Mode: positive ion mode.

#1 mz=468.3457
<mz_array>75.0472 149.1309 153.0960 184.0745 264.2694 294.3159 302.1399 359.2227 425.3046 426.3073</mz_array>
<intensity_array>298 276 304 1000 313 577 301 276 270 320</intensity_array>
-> Best ion formula, uncertain: C23H51NO6P+. This scan alone may not settle the call. Retention time: 7.5 min.

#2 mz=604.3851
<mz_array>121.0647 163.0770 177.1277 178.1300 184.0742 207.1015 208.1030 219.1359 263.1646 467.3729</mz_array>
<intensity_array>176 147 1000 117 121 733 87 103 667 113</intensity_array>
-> Likely Cc1cc(CCC(=O)OCCOCCOCCOC(=O)CCc2cc(C)c(O)c(C(C)(C)C)c2)cc(C(C)(C)C)c1O (C34H50O8, [M+NH4]+). Class: Benzene and substituted derivatives. Confidence 0.82. Retention time: 7.8 min.
Structure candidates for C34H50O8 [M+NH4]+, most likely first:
  Cc1cc(CCC(=O)OCCOCCOCCOC(=O)CCc2cc(C)c(O)c(C(C)(C)C)c2)cc(C(C)(C)C)c1O, p=82%
  none of these, p=18%
Annotated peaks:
  121.0647 = C8H9O+
  177.1277 = C12H17O+ (piece *Cc1cc(C)c(O)c(C(C)(C)C)c1)
  184.0742 = C9H12O4+•
  207.1015 = C12H15O3+
  263.1646 = C16H23O3+ (piece *CCOC(=O)CCc1cc(C)c(O)c(C(C)(C)C)c1)
  467.3729 = C28H51O5+

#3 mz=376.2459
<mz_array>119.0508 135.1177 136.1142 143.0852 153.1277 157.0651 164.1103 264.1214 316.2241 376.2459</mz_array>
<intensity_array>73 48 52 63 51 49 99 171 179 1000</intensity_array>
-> Best ion formula, uncertain: C20H35NNaO4+. Retention time: 7.8 min.

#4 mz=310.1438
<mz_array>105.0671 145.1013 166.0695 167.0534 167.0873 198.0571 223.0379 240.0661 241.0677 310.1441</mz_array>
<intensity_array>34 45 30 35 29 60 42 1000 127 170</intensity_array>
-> Ion C19H20NO3+, likely [M+H]+ of C19H19NO3; structure open. Confidence 0.80. Retention time: 7.8 min.
Annotated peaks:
  145.1013 = C11H13+
  240.0661 = C14H10NO3+ (C5H10 lost)
  310.1441 = precursor

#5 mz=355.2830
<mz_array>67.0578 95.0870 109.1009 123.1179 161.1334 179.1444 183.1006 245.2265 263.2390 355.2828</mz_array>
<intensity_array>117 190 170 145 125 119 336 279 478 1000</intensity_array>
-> Low-mass fragments fit 123.1179 C9H15+, 109.1009 C8H13+. No formula scored well. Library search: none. Retention time: 7.9 min.

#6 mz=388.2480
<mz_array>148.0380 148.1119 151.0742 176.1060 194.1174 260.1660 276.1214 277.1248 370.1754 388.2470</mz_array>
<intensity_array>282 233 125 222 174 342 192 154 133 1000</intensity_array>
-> Low-mass fragments fit 148.1119 C10H14N+. No formula scored well. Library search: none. Retention time: 8.0 min.

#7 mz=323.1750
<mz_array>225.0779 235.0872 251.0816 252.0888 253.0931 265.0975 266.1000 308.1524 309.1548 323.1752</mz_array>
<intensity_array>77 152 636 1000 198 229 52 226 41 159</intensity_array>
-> Ion formula C20H23N2O2+; adduct and structure open. Class: Anthracenes. Confidence 1.00. Retention time: 8.0 min.
Annotated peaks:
  235.0872 = C15H11N2O+ (C5H12O lost)
  251.0816 = C15H11N2O2+ (C5H12 lost)
  265.0975 = C16H13N2O2+ (C4H10 lost)
  308.1524 = C19H20N2O2+•
  323.1752 = precursor

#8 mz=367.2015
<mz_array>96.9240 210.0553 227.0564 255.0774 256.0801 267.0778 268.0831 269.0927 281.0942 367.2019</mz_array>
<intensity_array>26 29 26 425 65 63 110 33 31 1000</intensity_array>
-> Ion C22H27N2O3+, likely [M+H]+ of C22H26N2O3; structure open. Confidence 0.71. Retention time: 8.1 min.
Annotated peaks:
  210.0553 = C13H8NO2+
  255.0774 = C14H11N2O3+
  267.0778 = C15H11N2O3+
  269.0927 = C15H13N2O3+ (C7H14 lost)
  281.0942 = C16H13N2O3+ (C6H14 lost)
  367.2019 = precursor

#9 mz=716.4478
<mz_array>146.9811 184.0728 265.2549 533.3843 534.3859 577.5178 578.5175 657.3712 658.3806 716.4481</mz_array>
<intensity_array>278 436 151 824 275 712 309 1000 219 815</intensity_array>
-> Best ion formula, uncertain: C35H68NNaO10P+. Retention time: 8.2 min.

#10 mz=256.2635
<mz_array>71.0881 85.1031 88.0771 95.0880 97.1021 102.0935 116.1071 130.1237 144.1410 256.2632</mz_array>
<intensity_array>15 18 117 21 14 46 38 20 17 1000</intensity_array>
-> Ion formula C16H34NO+; adduct and structure open. Retention time: 8.3 min.

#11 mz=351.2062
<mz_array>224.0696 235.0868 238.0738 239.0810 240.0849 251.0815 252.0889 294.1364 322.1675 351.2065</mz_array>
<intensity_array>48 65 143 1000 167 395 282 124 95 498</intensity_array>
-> Ion formula C22H27N2O2+; adduct and structure open. Retention time: 8.4 min.

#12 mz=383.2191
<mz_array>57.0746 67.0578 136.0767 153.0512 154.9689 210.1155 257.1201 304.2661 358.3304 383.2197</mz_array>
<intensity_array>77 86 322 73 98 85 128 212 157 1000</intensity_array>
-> Ion formula C22H32NaO4+; adduct and structure open. Another ion of the same compound would help confirm this. Retention time: 8.4 min.

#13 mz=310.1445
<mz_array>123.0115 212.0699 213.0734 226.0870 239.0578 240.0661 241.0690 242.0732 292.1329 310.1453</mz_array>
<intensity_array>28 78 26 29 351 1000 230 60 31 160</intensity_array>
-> Formula candidates: C19H20NO3+ 0.89. Top candidate: [M+H]+ of C19H19NO3. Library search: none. Retention time: 8.4 min.

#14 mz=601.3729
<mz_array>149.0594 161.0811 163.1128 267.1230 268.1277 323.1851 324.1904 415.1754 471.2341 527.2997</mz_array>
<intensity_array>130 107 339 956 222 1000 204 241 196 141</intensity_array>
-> Ion C35H53O8+, likely [M+H]+ of C35H52O8; structure open. Class: Benzene and substituted derivatives. Confidence 0.78. Retention time: 8.5 min.
Structure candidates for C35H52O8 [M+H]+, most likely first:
  CC(C)(C)c1cc(CCC(=O)OCC(CO)(CO)COC(=O)CCc2cc(C(C)(C)C)c(O)c(C(C)(C)C)c2)ccc1O (in silico), p=12%
  none of these, p=88%
Annotated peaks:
  149.0594 = C9H9O2+
  161.0811 = C7H13O4+
  163.1128 = C11H15O+
  267.1230 = C14H19O5+
  323.1851 = C18H27O5+
  415.1754 = C23H27O7+
  527.2997 = C31H43O7+ (C4H10O lost)

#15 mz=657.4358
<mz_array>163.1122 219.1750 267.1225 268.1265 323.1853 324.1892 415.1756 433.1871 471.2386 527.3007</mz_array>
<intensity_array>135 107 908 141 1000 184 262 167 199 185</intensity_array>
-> Tentatively CC(C)(C)c1cc(CCC(=O)OCC(CO)(CO)COC(=O)CCc2cc(C(C)(C)C)c(O)c(C(C)(C)C)c2)cc(C(C)(C)C)c1O (C39H60O8, [M+H]+). Class: Benzene and substituted derivatives. Confidence 0.65. Retention time: 8.5 min.
Structure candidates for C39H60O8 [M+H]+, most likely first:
  CC(C)(C)c1cc(CCC(=O)OCC(CO)(CO)COC(=O)CCc2cc(C(C)(C)C)c(O)c(C(C)(C)C)c2)cc(C(C)(C)C)c1O, p=65%
  CC(C)(C)c1cc(CCC(=O)OCC(C)(COC(=O)CCc2cc(C(C)(C)C)c(O)c(C(C)(C)C)c2)C(O)O)cc(C(C)(C)C)c1O, p=7%
  none of these, p=28%
Annotated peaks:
  163.1122 = C11H15O+
  219.1750 = C15H23O+
  267.1225 = C14H19O5+
  323.1853 = C18H27O5+
  415.1756 = C23H27O7+
  433.1871 = C23H29O8+
  471.2386 = C27H35O7+
  527.3007 = C31H43O7+

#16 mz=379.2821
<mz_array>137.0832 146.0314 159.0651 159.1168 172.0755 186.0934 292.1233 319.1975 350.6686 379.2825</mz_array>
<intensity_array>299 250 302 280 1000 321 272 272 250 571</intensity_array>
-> Ion formula C21H40NaO4+; adduct and structure open. Another ion of the same compound would help confirm this. Much of the strong signal is not assigned to this ion. Retention time: 8.6 min.

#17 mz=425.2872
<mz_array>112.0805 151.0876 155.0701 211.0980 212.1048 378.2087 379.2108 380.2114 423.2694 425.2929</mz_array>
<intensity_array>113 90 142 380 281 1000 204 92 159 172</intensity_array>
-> Best ion formula, uncertain: C22H42NaO6+. Much of the strong signal is not assigned to this ion. Retention time: 8.6 min.

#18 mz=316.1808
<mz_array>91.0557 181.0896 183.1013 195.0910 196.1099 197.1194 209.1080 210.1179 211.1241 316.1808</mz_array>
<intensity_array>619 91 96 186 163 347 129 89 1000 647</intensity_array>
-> Ion C21H22N3+, likely [M+H]+ of C21H21N3; structure open. Retention time: 8.6 min.

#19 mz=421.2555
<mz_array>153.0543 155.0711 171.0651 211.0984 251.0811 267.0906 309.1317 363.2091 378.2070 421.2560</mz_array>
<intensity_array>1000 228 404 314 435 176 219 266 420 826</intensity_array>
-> Low-mass fragments fit 155.0711 C8H11O3+. No formula scored well. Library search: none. Retention time: 8.6 min.

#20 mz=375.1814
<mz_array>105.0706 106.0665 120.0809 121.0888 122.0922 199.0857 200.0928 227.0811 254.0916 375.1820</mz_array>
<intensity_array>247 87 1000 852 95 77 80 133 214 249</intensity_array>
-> Ion C22H23N4O2+, likely [M+H]+ of C22H22N4O2; structure open. Confidence 0.93. Retention time: 8.7 min.
Structure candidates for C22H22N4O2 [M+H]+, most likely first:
  4,6-bis[(2,4-dimethylphenyl)diazenyl]benzene-1,3-diol, Cc1ccc(N=Nc2cc(N=Nc3ccc(C)cc3C)c(O)cc2O)c(C)c1, p=10%
  Cc1ccc(NN=c2ccc(=O)c(=NNc3ccc(C)cc3C)c2=O)c(C)c1, p=10%
  none of these, p=80%
Annotated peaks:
  105.0706 = C8H9+
  120.0809 = C8H10N+
  121.0888 = C8H11N+•
  227.0811 = C13H11N2O2+
  375.1820 = precursor

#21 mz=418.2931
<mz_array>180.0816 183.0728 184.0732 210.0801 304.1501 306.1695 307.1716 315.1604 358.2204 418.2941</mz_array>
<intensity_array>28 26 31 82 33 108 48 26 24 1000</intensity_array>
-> No formula scored well. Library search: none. Retention time: 8.8 min.

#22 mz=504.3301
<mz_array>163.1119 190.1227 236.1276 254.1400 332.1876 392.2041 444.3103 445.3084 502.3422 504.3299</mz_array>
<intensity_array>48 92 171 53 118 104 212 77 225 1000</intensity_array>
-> Best ion formula, uncertain: C27H47NNaO6+. Confidence 0.61. Retention time: 8.8 min.
Annotated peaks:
  163.1119 = C11H15O+
  190.1227 = C12H16NO+
  236.1276 = C11H19NNaO3+
  254.1400 = C13H20NO4+
  392.2041 = C19H31NNaO6+
  444.3103 = C25H43NNaO4+ (C2H4O2 lost)
  504.3299 = precursor

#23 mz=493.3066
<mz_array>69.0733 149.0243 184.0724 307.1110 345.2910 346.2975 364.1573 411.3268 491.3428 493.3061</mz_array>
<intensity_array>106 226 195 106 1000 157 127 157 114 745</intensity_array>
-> Ion C30H41N2O4+, likely [M+H]+ of C30H40N2O4; structure open. This scan alone may not settle the call. Confidence 0.76. Retention time: 8.9 min.
Annotated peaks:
  149.0243 = C8H5O3+
  345.2910 = C22H37N2O+
  493.3061 = precursor

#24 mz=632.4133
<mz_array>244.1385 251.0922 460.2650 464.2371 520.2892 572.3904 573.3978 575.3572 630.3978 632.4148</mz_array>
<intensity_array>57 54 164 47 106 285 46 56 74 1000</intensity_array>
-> No formula scored well. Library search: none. Retention time: 9.0 min.

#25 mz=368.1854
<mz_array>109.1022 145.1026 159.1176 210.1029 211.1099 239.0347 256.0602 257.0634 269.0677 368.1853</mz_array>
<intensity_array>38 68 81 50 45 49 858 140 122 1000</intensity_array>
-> Ion C22H26NO4+, likely [M+H]+ of C22H25NO4; structure open. This scan alone may not settle the call. Confidence 0.89. Retention time: 9.4 min.
Structure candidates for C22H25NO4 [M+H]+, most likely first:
  1,4-dihydroxy-2-(octylamino)anthracene-9,10-dione, CCCCCCCCNc1cc(O)c2c(c1O)C(=O)c1ccccc1C2=O, p=33%
  1-amino-4-hydroxy-2-octoxyanthracene-9,10-dione, CCCCCCCCOc1cc(O)c2c(c1N)C(=O)c1ccccc1C2=O, p=9%
  none of these, p=58%
Annotated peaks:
  109.1022 = C8H13+
  159.1176 = C12H15+
  256.0602 = C14H10NO4+
  368.1853 = precursor

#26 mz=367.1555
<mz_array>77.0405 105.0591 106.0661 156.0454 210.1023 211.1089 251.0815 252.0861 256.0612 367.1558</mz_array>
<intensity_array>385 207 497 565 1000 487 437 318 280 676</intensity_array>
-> Low-mass fragments fit 106.0661 C7H8N+. No formula scored well. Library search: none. Retention time: 9.4 min.

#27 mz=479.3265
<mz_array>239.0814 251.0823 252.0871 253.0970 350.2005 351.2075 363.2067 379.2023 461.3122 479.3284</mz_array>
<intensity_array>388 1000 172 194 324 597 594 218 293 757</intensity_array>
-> Ion C30H43N2O3+, likely [M+H]+ of C30H42N2O3; structure open. Class: Anthracenes. This scan alone may not settle the call. Confidence 0.90. Retention time: 9.4 min.
Annotated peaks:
  239.0814 = C14H11N2O2+
  251.0823 = C15H11N2O2+
  253.0970 = C15H13N2O2+
  350.2005 = C22H26N2O2+•
  351.2075 = C22H27N2O2+
  363.2067 = C23H27N2O2+
  379.2023 = C23H27N2O3+
  479.3284 = precursor

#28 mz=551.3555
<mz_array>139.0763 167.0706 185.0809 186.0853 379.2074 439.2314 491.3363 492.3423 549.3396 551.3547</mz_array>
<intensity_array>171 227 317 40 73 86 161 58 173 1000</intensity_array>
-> Ion C29H52NaO8+, likely [M+Na]+ of C29H52O8; structure open. Confidence 0.83. Retention time: 9.5 min.
Annotated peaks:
  139.0763 = C8H11O2+
  167.0706 = C9H11O3+
  185.0809 = C9H13O4+
  439.2314 = C21H36NaO8+
  491.3363 = C27H48NaO6+ (C2H4O2 lost)
  551.3547 = precursor

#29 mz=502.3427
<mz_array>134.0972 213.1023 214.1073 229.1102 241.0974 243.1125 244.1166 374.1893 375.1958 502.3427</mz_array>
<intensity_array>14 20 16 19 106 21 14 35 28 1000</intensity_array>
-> Low-mass fragments fit 134.0972 C9H12N+. No formula scored well. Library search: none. Retention time: 9.5 min.

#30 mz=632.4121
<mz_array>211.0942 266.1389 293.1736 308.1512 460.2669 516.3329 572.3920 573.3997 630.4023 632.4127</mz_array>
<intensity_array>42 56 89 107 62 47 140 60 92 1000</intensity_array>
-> Best ion formula, uncertain: C34H59NNaO8+. Confidence 0.58. Retention time: 9.5 min.
Annotated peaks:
  211.0942 = C9H16NaO4+
  266.1389 = C14H20NO4+
  293.1736 = C15H26NaO4+
  308.1512 = C16H22NO5+
  460.2669 = C24H39NNaO6+
  516.3329 = C28H47NNaO6+
  572.3920 = C32H55NNaO6+ (C2H4O2 lost)
  573.3997 = C32H56NNaO6+•
  632.4127 = precursor

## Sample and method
MS platform: impact
Run type: medium control
Time: 72 h
Setting: static 24-well plate, 37 C
Medium: Romling artificial sputum medium
Dataset: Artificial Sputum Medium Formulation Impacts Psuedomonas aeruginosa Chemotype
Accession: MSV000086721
